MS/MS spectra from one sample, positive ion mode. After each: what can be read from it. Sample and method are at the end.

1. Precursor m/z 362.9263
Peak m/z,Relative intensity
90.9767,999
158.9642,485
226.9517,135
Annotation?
Likely salt cluster ion: C5H5O10Na6+. (p = 0.94). Retention 446 s.

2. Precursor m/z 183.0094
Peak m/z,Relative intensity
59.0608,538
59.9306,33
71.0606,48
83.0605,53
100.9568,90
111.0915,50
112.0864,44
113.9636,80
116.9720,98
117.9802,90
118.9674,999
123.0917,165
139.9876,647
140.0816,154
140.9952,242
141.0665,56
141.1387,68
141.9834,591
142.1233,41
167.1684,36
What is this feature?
Reads as inorganic or metal-containing ion. This scan alone may not settle the call. (p = 0.74). Retention 447 s.

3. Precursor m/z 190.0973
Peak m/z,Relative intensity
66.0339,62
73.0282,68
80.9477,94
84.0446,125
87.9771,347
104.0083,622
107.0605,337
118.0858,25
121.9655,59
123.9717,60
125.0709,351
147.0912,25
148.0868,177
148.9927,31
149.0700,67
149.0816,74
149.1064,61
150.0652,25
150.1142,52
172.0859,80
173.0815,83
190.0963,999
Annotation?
Tentative composition C10H12N3O+. Retention 448 s.

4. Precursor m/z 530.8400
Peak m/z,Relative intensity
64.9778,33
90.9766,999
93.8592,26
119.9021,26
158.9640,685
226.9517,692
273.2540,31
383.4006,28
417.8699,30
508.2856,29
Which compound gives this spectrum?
Likely salt cluster ion: C5H9O12Cl2Na7K+. (p = 0.85). Retention 449 s.

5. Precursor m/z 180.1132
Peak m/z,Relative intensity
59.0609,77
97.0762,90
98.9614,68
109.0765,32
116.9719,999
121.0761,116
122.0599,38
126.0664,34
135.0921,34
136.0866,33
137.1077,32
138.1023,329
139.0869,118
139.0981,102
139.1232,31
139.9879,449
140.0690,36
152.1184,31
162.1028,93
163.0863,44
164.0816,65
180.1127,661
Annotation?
Likely formula C9H13N3O ([M+H]+, ion C9H14N3O+). Retention 449 s.

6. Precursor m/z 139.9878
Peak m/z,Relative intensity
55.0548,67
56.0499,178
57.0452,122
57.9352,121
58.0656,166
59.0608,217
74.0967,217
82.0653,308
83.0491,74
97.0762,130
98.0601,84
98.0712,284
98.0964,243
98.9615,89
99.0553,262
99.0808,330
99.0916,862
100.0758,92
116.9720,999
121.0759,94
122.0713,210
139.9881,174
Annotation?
No annotation. Retention 450 s.

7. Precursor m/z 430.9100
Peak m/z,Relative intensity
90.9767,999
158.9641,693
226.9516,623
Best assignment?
Reads as inorganic or metal-containing ion. (p = 0.80). Retention 451 s.

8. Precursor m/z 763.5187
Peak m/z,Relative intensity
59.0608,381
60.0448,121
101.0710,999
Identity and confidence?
By mass alone: 101.0710 C4H9N2O+, 60.0448 C2H6NO+, 59.0608 C2H7N2+. Retention 452 s.

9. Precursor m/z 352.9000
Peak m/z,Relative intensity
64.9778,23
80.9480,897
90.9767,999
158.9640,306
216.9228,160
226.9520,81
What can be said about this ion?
Reads as inorganic or metal-containing ion. (p = 0.80). Retention 452 s.

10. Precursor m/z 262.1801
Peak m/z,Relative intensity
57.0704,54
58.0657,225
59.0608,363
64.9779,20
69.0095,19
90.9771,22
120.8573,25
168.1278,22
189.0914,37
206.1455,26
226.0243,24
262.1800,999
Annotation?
Composition C16H24NO2+; not identified further. This scan alone may not settle the call. Retention 456 s.

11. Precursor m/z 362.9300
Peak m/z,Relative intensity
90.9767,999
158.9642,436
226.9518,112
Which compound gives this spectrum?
Likely salt cluster ion: C2H9O10SNa6+. (p = 0.97). Retention 456 s.

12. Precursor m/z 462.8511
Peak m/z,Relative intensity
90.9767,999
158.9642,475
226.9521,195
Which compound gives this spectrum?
Likely salt cluster ion: C4H8O10Cl2Na6K+. (p = 0.87). Retention 456 s.

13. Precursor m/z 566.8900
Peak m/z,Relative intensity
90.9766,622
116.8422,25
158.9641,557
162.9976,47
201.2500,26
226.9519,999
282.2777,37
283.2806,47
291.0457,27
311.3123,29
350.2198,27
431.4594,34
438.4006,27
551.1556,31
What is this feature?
Reads as inorganic or metal-containing ion. (p = 0.80). Retention 457 s.

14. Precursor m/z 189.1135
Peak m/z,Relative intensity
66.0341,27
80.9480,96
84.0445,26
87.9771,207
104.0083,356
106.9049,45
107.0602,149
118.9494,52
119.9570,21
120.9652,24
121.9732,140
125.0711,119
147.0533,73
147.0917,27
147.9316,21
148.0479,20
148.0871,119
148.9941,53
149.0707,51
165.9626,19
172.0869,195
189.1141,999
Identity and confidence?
Tentative composition C10H13N4+. Retention 457 s.

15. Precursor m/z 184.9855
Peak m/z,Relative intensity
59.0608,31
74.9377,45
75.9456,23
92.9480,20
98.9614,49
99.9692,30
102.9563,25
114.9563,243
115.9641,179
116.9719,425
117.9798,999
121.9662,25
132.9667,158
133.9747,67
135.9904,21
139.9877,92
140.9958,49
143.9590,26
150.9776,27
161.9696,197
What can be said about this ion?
Reads as inorganic or metal-containing ion. (p = 0.80). Retention 458 s.

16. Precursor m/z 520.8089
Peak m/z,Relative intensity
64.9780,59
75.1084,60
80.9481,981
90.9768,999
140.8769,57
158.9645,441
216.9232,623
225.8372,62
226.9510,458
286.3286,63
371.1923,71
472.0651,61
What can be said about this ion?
Reads as inorganic or metal-containing ion. (p = 0.80). Retention 458 s.

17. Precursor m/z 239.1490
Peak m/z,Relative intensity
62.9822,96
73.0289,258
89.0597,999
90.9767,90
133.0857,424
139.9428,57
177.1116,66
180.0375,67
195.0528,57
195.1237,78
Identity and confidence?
[M+H]+ of C10H22O6, probably pentaethylene glycol, OCCOCCOCCOCCOCCO. Class: Organooxygen compounds. (p = 0.86). Retention 459 s.
Ranked candidates for C10H22O6 [M+H]+: pentaethylene glycol, OCCOCCOCCOCCOCCO: 0.86; other: 0.14
Annotated peaks: 195.1237: C8H19O5+ loss of C2H4O; 177.1116: C8H17O4+ (*CCOCCOCCOCCO); 133.0857: C6H13O3+ (*CCOCCOCCO); 89.0597: C4H9O2+ (*CCOCCO); 73.0289: C3H5O2+ loss of C7H18O4

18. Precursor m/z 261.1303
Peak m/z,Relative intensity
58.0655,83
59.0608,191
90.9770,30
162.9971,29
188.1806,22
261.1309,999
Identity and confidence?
Composition C10H22NaO6+; not identified further. This ion alone may not settle the call. Retention 459 s.

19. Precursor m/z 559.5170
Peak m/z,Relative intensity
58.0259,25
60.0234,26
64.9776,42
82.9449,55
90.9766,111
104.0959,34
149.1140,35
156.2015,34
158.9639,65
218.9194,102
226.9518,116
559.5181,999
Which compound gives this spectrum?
Reads as inorganic or metal-containing ion. (p = 0.80). Retention 460 s.

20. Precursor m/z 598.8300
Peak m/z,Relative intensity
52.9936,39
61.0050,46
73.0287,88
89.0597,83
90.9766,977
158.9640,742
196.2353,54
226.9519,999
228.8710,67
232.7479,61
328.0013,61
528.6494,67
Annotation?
Reads as inorganic or metal-containing ion. (p = 0.80). Retention 461 s.

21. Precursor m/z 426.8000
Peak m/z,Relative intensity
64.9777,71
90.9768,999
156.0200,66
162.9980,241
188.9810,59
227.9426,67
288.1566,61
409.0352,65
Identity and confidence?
Reads as inorganic or metal-containing ion. This scan alone may not settle the call. (p = 0.78). Retention 461 s.

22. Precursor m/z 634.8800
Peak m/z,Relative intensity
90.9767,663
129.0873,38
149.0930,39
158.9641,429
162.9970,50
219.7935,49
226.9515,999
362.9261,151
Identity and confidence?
Reads as inorganic or metal-containing ion. (p = 0.80). Retention 462 s.

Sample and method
Source given for the study: environmental samples
MS platform: Q Exactive
Study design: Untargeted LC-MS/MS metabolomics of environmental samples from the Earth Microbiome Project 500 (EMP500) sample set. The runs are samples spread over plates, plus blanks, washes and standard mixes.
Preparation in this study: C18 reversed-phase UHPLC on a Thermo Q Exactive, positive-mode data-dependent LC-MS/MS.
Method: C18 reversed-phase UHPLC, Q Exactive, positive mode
Dataset: EMP 500 Metabolomics
Accession: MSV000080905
